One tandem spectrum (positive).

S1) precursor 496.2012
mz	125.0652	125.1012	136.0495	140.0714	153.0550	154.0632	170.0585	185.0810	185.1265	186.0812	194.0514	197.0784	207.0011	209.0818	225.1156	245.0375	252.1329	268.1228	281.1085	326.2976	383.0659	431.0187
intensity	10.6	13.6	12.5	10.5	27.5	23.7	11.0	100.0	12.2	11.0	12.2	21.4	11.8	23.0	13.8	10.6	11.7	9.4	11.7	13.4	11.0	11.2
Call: [M+NH4]+ of C20H30O13; a weak lead is Kelampayoside A, COc1cc(OC2OC(COC3OCC(O)(CO)C3O)C(O)C(O)C2O)cc(OC)c1OC or something close to it. Retention time: 3.2 min.
Possible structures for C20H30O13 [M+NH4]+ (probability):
- COc1cc(OC2OC(COC3OCC(O)C(O)C3O)C(O)C(O)C2O)cc(OC)c1OC (0.19)
- Kelampayoside A, COc1cc(OC2OC(COC3OCC(O)(CO)C3O)C(O)C(O)C2O)cc(OC)c1OC (0.11)
- COc1cc(OC2OC(COC3OC(CO)C(O)C3O)C(O)C(O)C2O)cc(OC)c1OC (0.09)
- something else (0.61)
Assigned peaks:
- 153.0550 C8H9O3+
- 154.0632 C8H10O3+•
- 185.0810 C9H13O4+
- 207.0011 C5H5NO8+•
- 209.0818 C11H13O4+
- 225.1156 C15H15NO+•

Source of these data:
Sample origin: Mus musculus
MS platform: maXis
This injection: method: extraction ethanol-water (9:1); C18 positive ESI; health: healthy; extract: ethanol-water (9:1); genotype: specific pathogen free; sex: female
Study: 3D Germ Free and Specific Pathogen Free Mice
